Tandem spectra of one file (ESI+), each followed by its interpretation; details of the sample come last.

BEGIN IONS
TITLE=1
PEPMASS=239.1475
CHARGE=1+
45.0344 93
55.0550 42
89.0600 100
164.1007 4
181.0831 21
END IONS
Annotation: Likely pentaethylene glycol, OCCOCCOCCOCCOCCO (C10H22O6, [M+H]+). Class: Organooxygen compounds. Estimated probability 0.78.
Candidates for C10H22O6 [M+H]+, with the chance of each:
  pentaethylene glycol, OCCOCCOCCOCCOCCO (78%)
  other (22%)
Assigned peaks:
  45.0344 C2H5O+
  55.0550 C4H7+
  89.0600 C4H9O2+ (*CCOCCO)

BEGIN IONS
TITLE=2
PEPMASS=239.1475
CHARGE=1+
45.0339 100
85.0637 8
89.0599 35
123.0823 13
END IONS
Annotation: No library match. Ranked ion formulas (unconfirmed): C10H23O6+, score 0.43. Fragments with one fitting formula: 89.0599 C4H9O2+, 45.0339 C2H5O+.

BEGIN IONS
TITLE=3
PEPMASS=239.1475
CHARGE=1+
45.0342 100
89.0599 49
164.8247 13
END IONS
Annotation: Likely pentaethylene glycol, OCCOCCOCCOCCOCCO (C10H22O6, [M+H]+). Class: Organooxygen compounds. This scan alone may not settle the call. Estimated probability 0.76.
Candidates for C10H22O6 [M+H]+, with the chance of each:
  pentaethylene glycol, OCCOCCOCCOCCOCCO (76%)
  other (24%)
Assigned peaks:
  45.0342 C2H5O+
  89.0599 C4H9O2+ (*CCOCCO)

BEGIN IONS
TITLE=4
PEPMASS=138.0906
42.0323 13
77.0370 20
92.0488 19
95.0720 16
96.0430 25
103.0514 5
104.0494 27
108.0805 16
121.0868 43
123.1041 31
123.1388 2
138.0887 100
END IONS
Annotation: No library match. No confident formula. Precursor loses CH2O to 108.0805, C3H6 to 96.0430, C2H6O to 92.0488. Fragments with one fitting formula: 42.0323 C2H4N+.

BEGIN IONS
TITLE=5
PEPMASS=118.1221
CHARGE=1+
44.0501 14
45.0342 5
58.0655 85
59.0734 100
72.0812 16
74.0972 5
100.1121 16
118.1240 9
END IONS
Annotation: Likely N,N-Diethylethanolamine, CCN(CC)CCO (C6H15NO, [M+H]+). Class: Organonitrogen compounds. Estimated probability 0.80.
Candidates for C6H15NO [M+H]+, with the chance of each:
  N,N-Diethylethanolamine, CCN(CC)CCO (80%)
  other (20%)
Assigned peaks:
  44.0501 C2H6N+
  45.0342 C2H5O+
  58.0655 C3H8N+
  72.0812 C4H10N+
  74.0972 C4H12N+
  100.1121 C6H14N+
  118.1240 precursor

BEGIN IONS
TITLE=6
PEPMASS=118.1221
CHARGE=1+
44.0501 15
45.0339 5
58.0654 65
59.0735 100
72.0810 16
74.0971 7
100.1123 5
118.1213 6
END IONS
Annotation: Likely N,N-Diethylethanolamine, CCN(CC)CCO (C6H15NO, [M+H]+). Class: Organonitrogen compounds. Estimated probability 0.80.
Candidates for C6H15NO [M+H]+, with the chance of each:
  N,N-Diethylethanolamine, CCN(CC)CCO (80%)
  other (20%)
Assigned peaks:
  44.0501 C2H6N+
  45.0339 C2H5O+
  58.0654 C3H8N+
  72.0810 C4H10N+
  74.0971 C4H12N+
  100.1123 C6H14N+
  118.1213 precursor

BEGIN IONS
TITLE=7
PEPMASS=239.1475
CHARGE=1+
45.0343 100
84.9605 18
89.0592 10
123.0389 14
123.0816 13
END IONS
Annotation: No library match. Ranked ion formulas (unconfirmed): C10H23O6+, score 0.41. Fragments with one fitting formula: 123.0816 C8H11O+, 89.0592 C4H9O2+, 45.0343 C2H5O+.

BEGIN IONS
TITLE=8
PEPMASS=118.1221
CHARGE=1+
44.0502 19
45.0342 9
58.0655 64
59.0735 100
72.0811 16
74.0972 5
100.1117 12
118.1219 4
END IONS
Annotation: Likely N,N-Diethylethanolamine, CCN(CC)CCO (C6H15NO, [M+H]+). Class: Organonitrogen compounds. Estimated probability 0.80.
Candidates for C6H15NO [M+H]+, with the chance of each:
  N,N-Diethylethanolamine, CCN(CC)CCO (80%)
  other (20%)
Assigned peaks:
  44.0502 C2H6N+
  45.0342 C2H5O+
  58.0655 C3H8N+
  72.0811 C4H10N+
  74.0972 C4H12N+
  100.1117 C6H14N+
  118.1219 precursor

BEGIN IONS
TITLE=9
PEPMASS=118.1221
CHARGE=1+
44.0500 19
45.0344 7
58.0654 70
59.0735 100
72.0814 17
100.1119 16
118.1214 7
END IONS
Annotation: Likely N,N-Diethylethanolamine, CCN(CC)CCO (C6H15NO, [M+H]+). Class: Organonitrogen compounds. Estimated probability 0.80.
Candidates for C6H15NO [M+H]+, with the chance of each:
  N,N-Diethylethanolamine, CCN(CC)CCO (80%)
  other (20%)
Assigned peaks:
  44.0500 C2H6N+
  45.0344 C2H5O+
  58.0654 C3H8N+
  72.0814 C4H10N+
  100.1119 C6H14N+
  118.1214 precursor

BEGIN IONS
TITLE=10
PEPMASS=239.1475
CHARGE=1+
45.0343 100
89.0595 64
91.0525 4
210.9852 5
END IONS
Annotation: Likely pentaethylene glycol, OCCOCCOCCOCCOCCO (C10H22O6, [M+H]+). Class: Organooxygen compounds. This scan alone may not settle the call. Estimated probability 0.76.
Candidates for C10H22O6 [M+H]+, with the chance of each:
  pentaethylene glycol, OCCOCCOCCOCCOCCO (76%)
  other (24%)
Assigned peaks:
  45.0343 C2H5O+
  89.0595 C4H9O2+ (*CCOCCO)
  91.0525 C7H7+

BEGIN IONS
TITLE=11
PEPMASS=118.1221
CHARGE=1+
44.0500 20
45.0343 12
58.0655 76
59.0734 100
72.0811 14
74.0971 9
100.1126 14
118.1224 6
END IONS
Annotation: Likely N,N-Diethylethanolamine, CCN(CC)CCO (C6H15NO, [M+H]+). Estimated probability 0.80.
Candidates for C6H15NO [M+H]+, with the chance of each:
  N,N-Diethylethanolamine, CCN(CC)CCO (80%)
  other (20%)
Assigned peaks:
  44.0500 C2H6N+
  45.0343 C2H5O+
  58.0655 C3H8N+
  72.0811 C4H10N+
  74.0971 C4H12N+
  100.1126 C6H14N+
  118.1224 precursor

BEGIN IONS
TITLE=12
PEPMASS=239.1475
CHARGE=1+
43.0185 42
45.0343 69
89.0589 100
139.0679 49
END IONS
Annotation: [M+H]+ of C10H22O6; best candidate, uncertain: pentaethylene glycol, OCCOCCOCCOCCOCCO. Estimated probability 0.51.
Assigned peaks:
  43.0185 C2H3O+
  45.0343 C2H5O+
  89.0589 C4H9O2+

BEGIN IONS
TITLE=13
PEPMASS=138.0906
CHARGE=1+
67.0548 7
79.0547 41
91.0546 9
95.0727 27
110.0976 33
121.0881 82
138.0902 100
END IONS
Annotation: Likely formula C8H11NO ([M+H]+, ion C8H12NO+). Estimated probability 0.72.
Candidates, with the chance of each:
  2,4,6-Trimethylpyridine 1-oxide, Cc1cc(C)[n+]([O-])c(C)c1 as [M+H]+ (25%)
  1-hydroxy-2,4,5-trimethylpyridin-1-ium, Cc1cc(C)[n+](O)cc1C as [M]+ (13%)
  1-hydroxy-2,3,6-trimethylpyridin-1-ium, Cc1ccc(C)[n+](O)c1C as [M]+ (9%)
  1-hydroxy-2,3,4-trimethylpyridin-1-ium, Cc1cc[n+](O)c(C)c1C as [M]+ (7%)
  2,3,5-trimethyl-1-oxidopyridin-1-ium, Cc1cc(C)c(C)[n+]([O-])c1 as [M+H]+ (4%)
  other (42%)
Assigned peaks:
  67.0548 C5H7+
  79.0547 C6H7+
  91.0546 C7H7+
  110.0976 C7H12N+
  138.0902 precursor

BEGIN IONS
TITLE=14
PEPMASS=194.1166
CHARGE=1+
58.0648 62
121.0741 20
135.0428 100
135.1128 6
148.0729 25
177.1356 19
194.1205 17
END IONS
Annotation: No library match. Ranked ion formulas (unconfirmed): C11H16NO2+, score 0.54. The first would be C11H15NO2 as [M+H]+. Assuming C11H16NO2+: fragments: 135.0428 C8H7O2+, 58.0648 C3H8N+. Precursor loses C3H9N to 135.0428.

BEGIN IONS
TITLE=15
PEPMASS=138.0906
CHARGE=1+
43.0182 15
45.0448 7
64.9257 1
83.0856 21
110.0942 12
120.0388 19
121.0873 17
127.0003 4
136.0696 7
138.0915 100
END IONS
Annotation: Likely formula C8H11NO ([M+H]+, ion C8H12NO+). Estimated probability 0.84.
Candidates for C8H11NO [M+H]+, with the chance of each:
  N-[(2E,4Z)-hepta-2,4,6-trien-2-yl]formamide, C=CC=CC=C(C)NC=O (12%)
  N,N-Dimethylaniline N-oxide, C[N+](C)([O-])c1ccccc1 (5%)
  2-azaspiro[4.4]non-8-en-1-one, O=C1NCCC12C=CCC2 (5%)
  other (78%)
Assigned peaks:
  43.0182 C2H3O+
  83.0856 C6H11+
  138.0915 precursor

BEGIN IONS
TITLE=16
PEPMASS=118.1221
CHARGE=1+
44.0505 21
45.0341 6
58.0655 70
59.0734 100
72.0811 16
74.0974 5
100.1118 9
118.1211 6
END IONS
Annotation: Likely N,N-Diethylethanolamine, CCN(CC)CCO (C6H15NO, [M+H]+). Estimated probability 0.80.
Candidates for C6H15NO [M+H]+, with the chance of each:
  N,N-Diethylethanolamine, CCN(CC)CCO (80%)
  other (20%)
Assigned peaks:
  44.0505 C2H6N+
  45.0341 C2H5O+
  58.0655 C3H8N+
  72.0811 C4H10N+
  74.0974 C4H12N+
  100.1118 C6H14N+
  118.1211 precursor

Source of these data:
Species: Homo sapiens
MS platform: 6545 Q-TOF LC/MS
Dataset: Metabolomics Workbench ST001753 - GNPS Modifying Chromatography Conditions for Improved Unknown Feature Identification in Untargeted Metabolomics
